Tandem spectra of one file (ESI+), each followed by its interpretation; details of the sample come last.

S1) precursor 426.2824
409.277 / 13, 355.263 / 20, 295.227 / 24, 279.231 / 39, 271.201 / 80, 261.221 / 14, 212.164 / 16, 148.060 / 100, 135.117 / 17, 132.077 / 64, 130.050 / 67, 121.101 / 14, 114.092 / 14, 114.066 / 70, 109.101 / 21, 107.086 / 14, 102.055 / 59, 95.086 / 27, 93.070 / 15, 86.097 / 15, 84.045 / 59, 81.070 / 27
Ion formula probably C23H40NO6+. Confidence 0.55. RT = 4.2 min.
Fragment ions: 81.070 C6H9+ | 84.045 C4H6NO+ | 86.097 C5H12N+ | 93.070 C7H9+ | 95.086 C7H11+ | 102.055 C4H8NO2+ | 107.086 C8H11+ | 109.101 C8H13+ | 114.092 C6H12NO+ | 121.101 C9H13+ | 130.050 C5H8NO3+ | 135.117 C10H15+ | 148.060 C5H10NO4+ | 212.164 C12H22NO2+ | 261.221 C18H29O+ (loss of C5H11NO5) | 279.231 C18H31O2+ (loss of C5H9NO4) | 295.227 C18H31O3+ (loss of C5H9NO3)

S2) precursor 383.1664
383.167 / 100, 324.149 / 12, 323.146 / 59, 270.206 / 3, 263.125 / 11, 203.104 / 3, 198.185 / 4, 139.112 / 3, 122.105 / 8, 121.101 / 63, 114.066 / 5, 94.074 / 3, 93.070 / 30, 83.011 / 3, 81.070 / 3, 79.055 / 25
Ion C17H28NaO8+, likely [M+Na]+ of C17H28O8; structure open. A better scan would help confirm this. Confidence 0.90. RT = 4.3 min.
Ranked candidates for C17H28O8 [M+Na]+: 0.06 4,6,8-triacetyloxynonan-2-yl acetate, CC(=O)OC(C)CC(CC(CC(C)OC(C)=O)OC(C)=O)OC(C)=O | 0.04 [(2R,3R,4R,5S)-3,4,5-triacetyloxynonan-2-yl] acetate, CCCCC(OC(C)=O)C(OC(C)=O)C(OC(C)=O)C(C)OC(C)=O | 0.90 none of these
Fragment ions: 79.055 C6H7+ | 81.070 C6H9+ | 83.011 C2H4NaO2+ | 93.070 C7H9+ | 121.101 C9H13+ | 139.112 C9H15O+ | 203.104 C11H16NaO2+ (loss of C6H12O6) | 263.125 C13H20NaO4+ (loss of C4H8O4) | 323.146 C15H24NaO6+ (loss of C2H4O2) | 383.167 C17H28NaO8+ precursor

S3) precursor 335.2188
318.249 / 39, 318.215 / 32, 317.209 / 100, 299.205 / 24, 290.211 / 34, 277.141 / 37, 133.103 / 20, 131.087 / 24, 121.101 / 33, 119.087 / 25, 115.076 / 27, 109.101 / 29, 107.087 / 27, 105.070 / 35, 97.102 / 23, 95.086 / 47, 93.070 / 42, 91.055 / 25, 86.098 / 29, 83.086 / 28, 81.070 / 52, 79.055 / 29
Losses from the precursor: H2O to 317.209. Fragments with one fitting formula: 121.101 C9H13+, 109.101 C8H13+, 105.070 C8H9+, 97.102 C7H13+, 95.086 C7H11+, 93.070 C7H9+, 91.055 C7H7+, 83.086 C6H11+, 81.070 C6H9+, 79.055 C6H7+. Possible markers: 91.055 (benzyl or tropylium). Tentative formulas, best first: C15H31N2O6+ (score 0.10, explains 73%). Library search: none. RT = 4.3 min

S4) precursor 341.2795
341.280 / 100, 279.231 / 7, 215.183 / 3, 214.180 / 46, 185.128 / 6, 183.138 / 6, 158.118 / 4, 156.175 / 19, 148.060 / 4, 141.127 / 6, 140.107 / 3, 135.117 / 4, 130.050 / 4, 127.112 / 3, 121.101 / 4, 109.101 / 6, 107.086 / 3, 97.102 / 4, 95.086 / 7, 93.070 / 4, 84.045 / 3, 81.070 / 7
Ion C19H37N2O3+, likely [M+H]+ of C19H36N2O3; structure open. A better scan would help confirm this. Confidence 0.72. RT = 4.2 min.
Fragment ions: 81.070 C6H9+ | 84.045 C4H6NO+ | 93.070 C7H9+ | 95.086 C7H11+ | 97.102 C7H13+ | 107.086 C8H11+ | 109.101 C8H13+ | 121.101 C9H13+ | 127.112 C8H15O+ | 130.050 C5H8NO3+ | 135.117 C10H15+ | 140.107 C8H14NO+ | 141.127 C9H17O+ | 156.175 C10H22N+ (loss of C9H15NO3) | 158.118 C8H16NO2+ (loss of C11H21NO) | 183.138 C11H19O2+ (loss of C8H18N2O) | 185.128 C9H17N2O2+ (loss of C10H20O) | 214.180 C12H24NO2+ (loss of C7H13NO) | 279.231 C18H31O2+ (loss of CH6N2O) | 341.280 C19H37N2O3+ precursor

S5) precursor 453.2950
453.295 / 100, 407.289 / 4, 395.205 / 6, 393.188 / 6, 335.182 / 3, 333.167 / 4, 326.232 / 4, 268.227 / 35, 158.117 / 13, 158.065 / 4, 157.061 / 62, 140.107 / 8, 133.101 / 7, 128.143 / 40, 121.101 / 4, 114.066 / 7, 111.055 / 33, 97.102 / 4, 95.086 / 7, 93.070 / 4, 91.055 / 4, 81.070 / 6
Ion formula probably C24H41N2O6+. Confidence 0.76. RT = 4.3 min.
Fragment ions: 81.070 C6H9+ | 91.055 C7H7+ | 93.070 C7H9+ | 95.086 C7H11+ | 97.102 C7H13+ | 111.055 C5H7N2O+ | 121.101 C9H13+ | 128.143 C8H18N+ | 140.107 C8H14NO+ | 157.061 C6H9N2O3+ | 158.117 C8H16NO2+ | 268.227 C16H30NO2+ (loss of C8H11NO4) | 326.232 C18H32NO4+ (loss of C6H9NO2) | 407.289 C23H39N2O4+ (loss of CH2O2) | 453.295 C24H41N2O6+ precursor

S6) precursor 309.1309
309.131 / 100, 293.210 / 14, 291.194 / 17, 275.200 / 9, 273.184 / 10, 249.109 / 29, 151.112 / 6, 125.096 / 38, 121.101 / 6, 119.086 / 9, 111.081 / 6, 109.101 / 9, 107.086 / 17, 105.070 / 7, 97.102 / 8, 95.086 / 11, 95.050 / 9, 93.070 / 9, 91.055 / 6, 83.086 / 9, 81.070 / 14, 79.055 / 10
Ion formula probably C14H22NaO6+. Confidence 0.83. RT = 4.2 min.
Fragment ions: 79.055 C6H7+ | 81.070 C6H9+ | 83.086 C6H11+ | 91.055 C7H7+ | 93.070 C7H9+ | 95.050 C6H7O+ | 95.086 C7H11+ | 97.102 C7H13+ | 105.070 C8H9+ | 107.086 C8H11+ | 109.101 C8H13+ | 111.081 C7H11O+ (loss of C7H11NaO5) | 119.086 C9H11+ (loss of C5H11NaO6) | 121.101 C9H13+ (loss of C5H9NaO6) | 125.096 C8H13O+ (loss of C6H9NaO5) | 151.112 C10H15O+ (loss of C4H7NaO5) | 249.109 C12H18NaO4+ (loss of C2H4O2) | 309.131 C14H22NaO6+ precursor

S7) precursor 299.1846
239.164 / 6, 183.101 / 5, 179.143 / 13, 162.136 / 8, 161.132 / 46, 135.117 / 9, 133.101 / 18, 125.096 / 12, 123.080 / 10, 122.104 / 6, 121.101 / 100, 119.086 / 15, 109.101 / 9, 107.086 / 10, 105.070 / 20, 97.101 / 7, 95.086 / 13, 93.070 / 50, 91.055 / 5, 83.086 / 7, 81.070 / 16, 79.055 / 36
Ion C16H27O5+, likely [M+H]+ of C16H26O5; structure open. Confidence 0.74. RT = 4.3 min.
Fragment ions: 79.055 C6H7+ | 81.070 C6H9+ | 83.086 C6H11+ | 91.055 C7H7+ | 93.070 C7H9+ | 95.086 C7H11+ | 97.101 C7H13+ | 105.070 C8H9+ (loss of C8H18O5) | 107.086 C8H11+ (loss of C8H16O5) | 109.101 C8H13+ (loss of C8H14O5) | 119.086 C9H11+ (loss of C7H16O5) | 121.101 C9H13+ (loss of C7H14O5) | 123.080 C8H11O+ (loss of C8H16O4) | 125.096 C8H13O+ (loss of C8H14O4) | 135.117 C10H15+ (loss of C6H12O5) | 161.132 C12H17+ (loss of C4H10O5) | 179.143 C12H19O+ (loss of C4H8O4) | 183.101 C10H15O3+ (loss of C6H12O2) | 239.164 C14H23O3+ (loss of C2H4O2)

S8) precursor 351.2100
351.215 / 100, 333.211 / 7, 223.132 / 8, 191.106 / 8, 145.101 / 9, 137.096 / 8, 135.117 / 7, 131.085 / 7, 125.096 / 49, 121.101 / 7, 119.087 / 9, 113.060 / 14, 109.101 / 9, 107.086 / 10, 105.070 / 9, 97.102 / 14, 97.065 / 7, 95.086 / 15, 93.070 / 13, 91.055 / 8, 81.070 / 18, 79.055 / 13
Fragments with one fitting formula: 145.101 C11H13+, 135.117 C10H15+, 131.085 C10H11+, 121.101 C9H13+, 109.101 C8H13+, 107.086 C8H11+, 105.070 C8H9+, 97.102 C7H13+, 97.065 C6H9O+, 95.086 C7H11+, 93.070 C7H9+, 91.055 C7H7+, 81.070 C6H9+, 79.055 C6H7+. Possible markers: 91.055 (benzyl or tropylium). Tentative formulas, best first: C19H31N2O2S+ (score 0.15, explains 87%). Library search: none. RT = 4.4 min

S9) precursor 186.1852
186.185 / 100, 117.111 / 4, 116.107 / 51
Ion C11H24NO+, likely [M+H]+ of C11H23NO; structure open. Class: Fatty Acyls. Confidence 0.77. RT = 4.3 min.
Fragment ions: 116.107 C6H14NO+ (loss of C5H10) | 186.185 C11H24NO+ precursor

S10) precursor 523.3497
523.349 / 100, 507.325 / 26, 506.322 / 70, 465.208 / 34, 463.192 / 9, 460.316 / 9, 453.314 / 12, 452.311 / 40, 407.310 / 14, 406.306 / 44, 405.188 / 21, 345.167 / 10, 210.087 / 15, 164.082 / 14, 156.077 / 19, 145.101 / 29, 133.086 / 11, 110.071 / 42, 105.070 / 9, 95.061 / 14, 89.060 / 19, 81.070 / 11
Tentative formulas, best first: C27H47N4O6+ (score 0.52, explains 69%). Top candidate: [M+H]+ of C27H46N4O6. Assuming C27H47N4O6+: fragments: 506.322 C27H44N3O6+, 460.316 C26H42N3O4+, 452.311 C24H42N3O5+, 406.306 C23H40N3O3+, 210.087 C9H12N3O3+, 164.082 C8H10N3O+, 156.077 C6H10N3O2+, 145.101 C11H13+, 110.071 C5H8N3+, 105.070 C8H9+, 95.061 C5H7N2+, 81.070 C6H9+. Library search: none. RT = 4.2 min

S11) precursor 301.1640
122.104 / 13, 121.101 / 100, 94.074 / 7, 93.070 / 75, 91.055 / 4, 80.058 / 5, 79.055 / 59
Ion C15H25O6+, likely [M+H]+ of C15H24O6; structure open. Confidence 0.90. RT = 4.3 min.
Fragment ions: 79.055 C6H7+ | 91.055 C7H7+ | 93.070 C7H9+ | 121.101 C9H13+ (loss of C6H12O6)

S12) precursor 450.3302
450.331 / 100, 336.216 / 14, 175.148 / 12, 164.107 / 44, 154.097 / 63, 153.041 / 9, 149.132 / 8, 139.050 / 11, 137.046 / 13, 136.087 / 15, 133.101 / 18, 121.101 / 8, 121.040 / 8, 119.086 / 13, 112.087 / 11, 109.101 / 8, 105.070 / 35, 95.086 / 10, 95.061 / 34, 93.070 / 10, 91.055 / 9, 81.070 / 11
Ion formula probably C25H44N3O4+. Confidence 0.59. RT = 4.2 min.
Fragment ions: 81.070 C6H9+ | 91.055 C7H7+ | 93.070 C7H9+ | 95.061 C5H7N2+ | 95.086 C7H11+ | 105.070 C8H9+ | 109.101 C8H13+ | 112.087 C5H10N3+ | 119.086 C9H11+ | 121.040 C6H5N2O+ | 121.101 C9H13+ | 136.087 C7H10N3+ | 139.050 C6H7N2O2+ | 149.132 C11H17+ | 154.097 C7H12N3O+ | 164.107 C10H14NO+ | 175.148 C13H19+ | 336.216 C19H30NO4+ (loss of C6H14N2) | 450.331 C25H44N3O4+ precursor

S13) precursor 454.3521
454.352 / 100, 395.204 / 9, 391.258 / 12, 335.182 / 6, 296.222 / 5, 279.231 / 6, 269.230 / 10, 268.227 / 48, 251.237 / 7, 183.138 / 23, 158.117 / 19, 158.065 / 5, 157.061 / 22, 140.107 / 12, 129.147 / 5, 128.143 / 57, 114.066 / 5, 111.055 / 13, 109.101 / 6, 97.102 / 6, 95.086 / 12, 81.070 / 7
Fragments with one fitting formula: 157.061 C6H9N2O3+, 128.143 C8H18N+, 111.055 C5H7N2O+, 109.101 C8H13+, 97.102 C7H13+, 95.086 C7H11+, 81.070 C6H9+. No confident formula. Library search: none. RT = 4.3 min

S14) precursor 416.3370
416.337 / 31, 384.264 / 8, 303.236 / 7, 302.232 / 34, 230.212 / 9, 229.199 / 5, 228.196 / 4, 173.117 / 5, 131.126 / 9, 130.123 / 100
Tentative formulas, best first: C23H46NO5+ (score 0.89, explains 76%). Top candidate: [M+H]+ of C23H45NO5. Assuming C23H46NO5+: assigned ions: 302.232 C16H32NO4+, 230.212 C13H28NO2+, 228.196 C13H26NO2+, 173.117 C9H17O3+, 130.123 C7H16NO+. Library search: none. RT = 4.2 min

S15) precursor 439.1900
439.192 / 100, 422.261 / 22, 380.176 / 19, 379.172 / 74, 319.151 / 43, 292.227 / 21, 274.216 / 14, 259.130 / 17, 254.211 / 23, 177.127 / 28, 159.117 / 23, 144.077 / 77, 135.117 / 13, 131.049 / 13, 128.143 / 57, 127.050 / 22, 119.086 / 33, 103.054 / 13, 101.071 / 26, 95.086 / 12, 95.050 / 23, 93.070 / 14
Fragments with one fitting formula: 159.117 C12H15+, 144.077 C5H10N3O2+, 135.117 C10H15+, 128.143 C8H18N+, 127.050 C5H7N2O2+, 119.086 C9H11+, 103.054 C8H7+, 101.071 C4H9N2O+, 95.086 C7H11+, 95.050 C6H7O+, 93.070 C7H9+. No confident formula. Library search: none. RT = 4.2 min

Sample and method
Organism or sample type: Homo sapiens
Acquired on: Q Exactive
Preparation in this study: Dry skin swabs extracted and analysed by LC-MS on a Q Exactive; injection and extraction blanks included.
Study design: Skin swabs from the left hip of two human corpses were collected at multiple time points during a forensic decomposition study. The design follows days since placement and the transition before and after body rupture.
Material: skin swab, left hip (dry swab)
Clinical group: post rupture
Time: 14 days since placement
Study: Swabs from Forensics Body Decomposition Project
Tags: Corpse, Swab, Decomposition
MassIVE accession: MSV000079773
